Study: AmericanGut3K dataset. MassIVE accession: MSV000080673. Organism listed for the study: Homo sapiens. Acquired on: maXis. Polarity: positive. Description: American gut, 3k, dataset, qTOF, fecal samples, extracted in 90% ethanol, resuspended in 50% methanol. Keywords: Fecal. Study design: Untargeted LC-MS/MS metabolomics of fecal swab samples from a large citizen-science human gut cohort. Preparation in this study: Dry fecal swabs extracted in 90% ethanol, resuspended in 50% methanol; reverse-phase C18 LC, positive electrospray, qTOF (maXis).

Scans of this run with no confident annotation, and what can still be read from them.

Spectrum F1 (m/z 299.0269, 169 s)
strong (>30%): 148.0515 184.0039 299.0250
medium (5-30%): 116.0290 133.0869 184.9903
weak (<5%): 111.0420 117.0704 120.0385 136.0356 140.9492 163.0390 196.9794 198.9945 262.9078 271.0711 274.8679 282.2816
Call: C10H11N4O3S2+; most likely C10H10N4O3S2 as [M+H]+. No structure assigned. Confidence 0.71.
Chance of each structure for C10H10N4O3S2 [M+H]+: 15% Cc1nnc(NS(=O)(=O)c2ccc(NC=O)cc2)s1 (in silico) | 85% something else

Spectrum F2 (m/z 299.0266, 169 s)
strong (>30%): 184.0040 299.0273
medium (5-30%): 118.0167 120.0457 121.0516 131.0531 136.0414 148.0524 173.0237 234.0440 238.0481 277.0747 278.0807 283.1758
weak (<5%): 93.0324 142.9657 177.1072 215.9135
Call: C10H11N4O3S2+; most likely C10H10N4O3S2 as [M+H]+. No structure assigned.

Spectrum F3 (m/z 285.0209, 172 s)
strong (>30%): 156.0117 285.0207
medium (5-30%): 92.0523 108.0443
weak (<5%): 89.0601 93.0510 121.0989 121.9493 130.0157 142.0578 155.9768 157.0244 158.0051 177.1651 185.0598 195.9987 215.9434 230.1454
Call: Likely Sulfachloropyridazine, Nc1ccc(S(=O)(=O)Nc2ccc(Cl)nn2)cc1 (C10H9ClN4O2S, [M+H]+). Confidence 0.89.
Chance of each structure for C10H9ClN4O2S [M+H]+: 89% Sulfachloropyridazine, Nc1ccc(S(=O)(=O)Nc2ccc(Cl)nn2)cc1 | 4% Sulfaclozine, Nc1ccc(S(=O)(=O)Nc2cncc(Cl)n2)cc1 | 7% something else

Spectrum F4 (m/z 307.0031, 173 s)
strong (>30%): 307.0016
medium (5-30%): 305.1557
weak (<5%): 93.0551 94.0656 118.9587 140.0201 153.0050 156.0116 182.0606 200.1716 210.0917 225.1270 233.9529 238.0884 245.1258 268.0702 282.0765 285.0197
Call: Best ion formula, uncertain: C10H9ClN4NaO2S+. This ion alone may not settle the call.

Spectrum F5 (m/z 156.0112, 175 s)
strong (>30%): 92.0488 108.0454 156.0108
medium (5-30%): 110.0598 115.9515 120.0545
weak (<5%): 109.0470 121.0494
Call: Best ion formula, uncertain: C6H6NO2S+. This scan alone may not settle the call.

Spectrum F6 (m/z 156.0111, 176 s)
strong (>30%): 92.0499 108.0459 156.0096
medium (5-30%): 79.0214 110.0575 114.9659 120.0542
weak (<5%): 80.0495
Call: [M+H-H2O]+ of C6H7NO3S; best candidate, uncertain: Sulfanilic acid, Nc1ccc(S(=O)(=O)O)cc1. This scan alone may not settle the call. Confidence 0.66.
Chance of each structure for C6H7NO3S [M+H-H2O]+: 66% Sulfanilic acid, Nc1ccc(S(=O)(=O)O)cc1 | 3% Aniline-2-sulfonic acid, Nc1ccccc1S(=O)(=O)O | 31% something else

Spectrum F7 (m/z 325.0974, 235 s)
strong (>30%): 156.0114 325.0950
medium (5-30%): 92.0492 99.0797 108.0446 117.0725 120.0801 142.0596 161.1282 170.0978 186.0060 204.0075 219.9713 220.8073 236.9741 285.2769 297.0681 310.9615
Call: C13H17N4O4S+; most likely C13H16N4O4S as [M+H]+. No structure assigned.

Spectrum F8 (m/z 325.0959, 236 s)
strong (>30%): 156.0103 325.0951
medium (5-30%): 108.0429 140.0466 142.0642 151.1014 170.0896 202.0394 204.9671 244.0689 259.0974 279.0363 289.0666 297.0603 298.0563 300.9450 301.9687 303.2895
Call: Best ion formula, uncertain: C13H17N4O4S+.

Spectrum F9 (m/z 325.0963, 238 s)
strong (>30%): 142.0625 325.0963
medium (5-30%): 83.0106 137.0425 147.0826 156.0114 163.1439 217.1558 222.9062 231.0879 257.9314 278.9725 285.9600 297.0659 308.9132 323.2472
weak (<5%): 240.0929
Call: C13H17N4O4S+; most likely C13H16N4O4S as [M+H]+. No structure assigned. Likely class: Benzene and substituted derivatives. This scan alone may not settle the call. Confidence 0.90.

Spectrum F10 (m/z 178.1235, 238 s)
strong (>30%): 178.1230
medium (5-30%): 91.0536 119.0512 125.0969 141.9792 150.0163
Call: Ion formula C11H16NO+; adduct and structure open. This scan alone may not settle the call.

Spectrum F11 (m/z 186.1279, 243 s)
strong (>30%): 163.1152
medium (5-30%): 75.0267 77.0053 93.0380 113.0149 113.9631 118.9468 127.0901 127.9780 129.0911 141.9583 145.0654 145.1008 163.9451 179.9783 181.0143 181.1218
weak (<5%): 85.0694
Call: Low-mass fragments fit 145.1008 C11H13+.

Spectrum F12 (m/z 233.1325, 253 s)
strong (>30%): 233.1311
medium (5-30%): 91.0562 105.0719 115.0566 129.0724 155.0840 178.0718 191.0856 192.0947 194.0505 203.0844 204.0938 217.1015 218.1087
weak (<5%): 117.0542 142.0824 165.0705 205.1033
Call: Ion formula C18H17+; adduct and structure open. This scan alone may not settle the call. Confidence 0.98.
Chance of each structure: 9% C=CC=C1c2ccccc2CCc2ccccc21 as [M+H]+ | 3% OCCC=C1c2ccccc2CCc2ccccc21 as [M+H-H2O]+ | 88% something else

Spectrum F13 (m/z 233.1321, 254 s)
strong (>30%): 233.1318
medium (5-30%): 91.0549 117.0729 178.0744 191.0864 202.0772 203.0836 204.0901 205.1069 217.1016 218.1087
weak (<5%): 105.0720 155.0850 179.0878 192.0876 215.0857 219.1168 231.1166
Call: Ion formula C18H17+; adduct and structure open. This scan alone may not settle the call.

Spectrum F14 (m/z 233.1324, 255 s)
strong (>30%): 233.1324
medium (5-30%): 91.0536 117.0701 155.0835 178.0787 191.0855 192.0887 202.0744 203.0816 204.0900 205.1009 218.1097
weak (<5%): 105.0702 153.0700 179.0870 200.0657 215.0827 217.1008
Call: Ion formula C18H17+; adduct and structure open. This scan alone may not settle the call. Confidence 0.98.
Chance of each structure: 9% C=CC=C1c2ccccc2CCc2ccccc21 as [M+H]+ | 3% OCCC=C1c2ccccc2CCc2ccccc21 as [M+H-H2O]+ | 88% something else

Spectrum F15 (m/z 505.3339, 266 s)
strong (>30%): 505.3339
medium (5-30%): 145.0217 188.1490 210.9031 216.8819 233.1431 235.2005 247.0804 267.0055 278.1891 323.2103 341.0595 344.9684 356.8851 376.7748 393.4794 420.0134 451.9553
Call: Best ion formula, uncertain: C26H49O9+. This scan alone may not settle the call.
